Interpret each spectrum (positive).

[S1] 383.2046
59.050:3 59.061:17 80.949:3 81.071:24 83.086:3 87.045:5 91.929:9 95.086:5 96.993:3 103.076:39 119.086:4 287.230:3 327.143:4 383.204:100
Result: [M+Na]+ of C18H32O7; best candidate, uncertain: Tributyl citrate, CCCCOC(=O)CC(O)(CC(=O)OCCCC)C(=O)OCCCC. The call may need more than this one scan. Retention 3.7 min.
Peaks:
59.050: C3H7O+
81.071: C6H9+
83.086: C6H11+
87.045: C4H7O2+
95.086: C7H11+
96.993: C4HO3+
103.076: C5H11O2+
119.086: C9H11+
327.143: C14H24NaO7+ (C4H8 lost)
383.204: C18H32NaO7+ precursor
Ranked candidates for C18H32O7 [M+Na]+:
Tributyl citrate, CCCCOC(=O)CC(O)(CC(=O)OCCCC)C(=O)OCCCC 0.54
other 0.46

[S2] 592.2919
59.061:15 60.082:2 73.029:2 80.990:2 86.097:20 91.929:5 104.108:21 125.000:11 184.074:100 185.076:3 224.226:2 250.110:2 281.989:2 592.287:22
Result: By mass alone: 104.108 C5H14NO+, 86.097 C5H12N+, 59.061 C2H7N2+. Commonly read as 104.108 (choline), though other structures fit. Retention 3.6 min.

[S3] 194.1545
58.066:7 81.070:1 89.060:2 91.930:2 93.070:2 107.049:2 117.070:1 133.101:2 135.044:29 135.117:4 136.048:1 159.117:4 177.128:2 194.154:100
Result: C12H20NO+; most likely C12H19NO as [M+H]+. No structure assigned. Retention 3.6 min.

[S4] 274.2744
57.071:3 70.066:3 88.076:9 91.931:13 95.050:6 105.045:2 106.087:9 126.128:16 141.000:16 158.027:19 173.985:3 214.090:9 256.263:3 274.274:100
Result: Composition C16H36NO2+; not identified further. Retention 3.5 min.

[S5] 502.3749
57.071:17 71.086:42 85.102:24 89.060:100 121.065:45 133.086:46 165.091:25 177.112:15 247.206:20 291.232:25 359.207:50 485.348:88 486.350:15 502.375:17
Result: Tentatively CCCCCCCCCc1ccc(OCCOCCOCCOCCOCCOCCO)cc1 or a related isomer (C27H48O7, [M+NH4]+). Retention 3.6 min.
Peaks:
57.071: C4H9+
71.086: C5H11+
85.102: C6H13+
121.065: C8H9O+
165.091: C10H13O2+
247.206: C17H27O+
359.207: C18H31O7+
485.348: C27H49O7+ (NH3 lost)
502.375: C27H52NO7+ precursor
Ranked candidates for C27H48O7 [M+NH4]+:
CCCCCCC(C)(C)c1ccc(OCCOCCOCCOCCOCCOCCO)cc1 0.21
CCCCCCCCCc1ccc(OCCOCCOCCOCCOCCOCCO)cc1 0.14
other 0.65

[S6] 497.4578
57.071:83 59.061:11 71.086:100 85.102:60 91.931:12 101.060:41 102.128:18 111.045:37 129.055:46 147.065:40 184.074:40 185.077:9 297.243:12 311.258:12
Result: By mass alone: 102.128 C6H16N+, 85.102 C6H13+, 71.086 C5H11+, 59.061 C2H7N2+, 57.071 C4H9+. Retention 3.6 min.

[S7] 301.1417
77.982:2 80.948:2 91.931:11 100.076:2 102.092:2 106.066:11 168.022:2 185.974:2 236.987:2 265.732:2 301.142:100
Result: Best ion formula, uncertain: C18H21O4+. May be an in-source fragment. Retention 3.6 min.

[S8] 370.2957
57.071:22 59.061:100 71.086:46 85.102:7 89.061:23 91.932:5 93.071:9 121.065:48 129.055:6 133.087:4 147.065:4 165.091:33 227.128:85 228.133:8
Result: C21H40NO4+; most likely C21H36O4 as [M+NH4]+. No structure assigned. Retention 3.6 min.
Peaks:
57.071: C4H9+
71.086: C5H11+
85.102: C6H13+
93.071: C7H9+
121.065: C8H9O+
129.055: C6H9O3+
165.091: C10H13O2+
227.128: C12H19O4+
Ranked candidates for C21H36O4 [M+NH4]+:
CCCCCCC(C)(C)c1ccc(OCCOCCOCCO)cc1 0.23
CCCCCC(C)(CC)c1ccc(OCCOCCOCCO)cc1 0.04
other 0.73

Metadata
Sample origin: Homo sapiens
Mass spectrometer: Q-Exactive
Preparation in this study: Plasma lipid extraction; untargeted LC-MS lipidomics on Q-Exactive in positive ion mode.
Method: positive mode LC-MS, Q-Exactive
Material: plasma
Clinical group: early-stage lung cancer
Project: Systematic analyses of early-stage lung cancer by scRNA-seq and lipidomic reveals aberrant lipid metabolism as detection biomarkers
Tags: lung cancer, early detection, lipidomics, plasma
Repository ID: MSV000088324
